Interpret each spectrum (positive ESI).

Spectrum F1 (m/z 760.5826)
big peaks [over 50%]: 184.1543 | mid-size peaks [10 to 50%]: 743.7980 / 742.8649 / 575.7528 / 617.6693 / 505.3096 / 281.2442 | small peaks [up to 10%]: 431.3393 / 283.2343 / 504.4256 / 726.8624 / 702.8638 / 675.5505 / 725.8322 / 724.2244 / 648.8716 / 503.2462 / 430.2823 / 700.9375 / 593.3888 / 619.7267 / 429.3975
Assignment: Best ion formula, uncertain: C42H83NO8P+. This scan alone may not settle the call. Much of the strong signal is not assigned to this ion. Observed at 2066 s.

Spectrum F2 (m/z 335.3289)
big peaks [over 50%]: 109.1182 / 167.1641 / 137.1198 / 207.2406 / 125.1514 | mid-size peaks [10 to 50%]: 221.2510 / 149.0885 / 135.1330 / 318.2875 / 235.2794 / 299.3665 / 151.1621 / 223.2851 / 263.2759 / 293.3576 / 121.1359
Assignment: The ion is C23H43O+. This scan alone may not settle the call. Observed at 2073 s.

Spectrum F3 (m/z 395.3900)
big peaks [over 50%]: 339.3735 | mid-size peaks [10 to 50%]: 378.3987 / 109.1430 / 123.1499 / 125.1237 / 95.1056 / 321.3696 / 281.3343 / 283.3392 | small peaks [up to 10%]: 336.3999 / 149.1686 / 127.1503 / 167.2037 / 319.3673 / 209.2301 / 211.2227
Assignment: The ion is C26H51O2+. This scan alone may not settle the call. Much of the strong signal is not assigned to this ion. Observed at 2078 s.

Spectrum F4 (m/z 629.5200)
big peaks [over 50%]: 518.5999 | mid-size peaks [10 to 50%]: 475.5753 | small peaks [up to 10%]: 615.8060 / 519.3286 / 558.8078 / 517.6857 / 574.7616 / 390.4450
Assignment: Likely inorganic or metal-containing ion. This scan alone may not settle the call. Observed at 2077 s.

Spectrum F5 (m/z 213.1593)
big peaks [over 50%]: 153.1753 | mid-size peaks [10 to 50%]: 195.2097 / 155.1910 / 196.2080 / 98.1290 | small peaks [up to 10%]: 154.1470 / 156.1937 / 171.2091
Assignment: Best ion formula, uncertain: C11H21N2O2+. Much of the strong signal is not assigned to this ion. Observed at 2061 s.

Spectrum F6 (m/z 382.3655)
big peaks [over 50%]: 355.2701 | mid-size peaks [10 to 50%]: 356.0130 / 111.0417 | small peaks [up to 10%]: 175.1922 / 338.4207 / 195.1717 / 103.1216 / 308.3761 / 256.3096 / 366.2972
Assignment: Best ion formula, uncertain: C24H48NO2+. This scan alone may not settle the call. Much of the strong signal is not assigned to this ion. Observed at 2069 s.

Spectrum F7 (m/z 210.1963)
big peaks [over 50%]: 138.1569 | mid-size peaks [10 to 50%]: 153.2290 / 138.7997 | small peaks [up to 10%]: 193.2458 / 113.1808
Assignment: The ion is C12H24N3+. This scan alone may not settle the call. Much of the strong signal is not assigned to this ion. Observed at 2080 s.

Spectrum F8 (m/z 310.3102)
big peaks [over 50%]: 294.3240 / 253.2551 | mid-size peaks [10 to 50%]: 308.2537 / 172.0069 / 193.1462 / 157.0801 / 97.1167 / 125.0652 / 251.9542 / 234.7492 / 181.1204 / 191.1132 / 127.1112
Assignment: Best ion formula, uncertain: C20H40NO+. This scan alone may not settle the call. Much of the strong signal is not assigned to this ion. Observed at 2081 s.

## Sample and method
Sample origin: Homo sapiens
Instrument: LTQ Orbitrap Velos
Sample: method: lipidomics LC-MS/MS positive mode, HSS T3 column, LTQ Orbitrap Velos; time: 12 h; material: primary human airway epithelial cells; treatment: mock infection
Project: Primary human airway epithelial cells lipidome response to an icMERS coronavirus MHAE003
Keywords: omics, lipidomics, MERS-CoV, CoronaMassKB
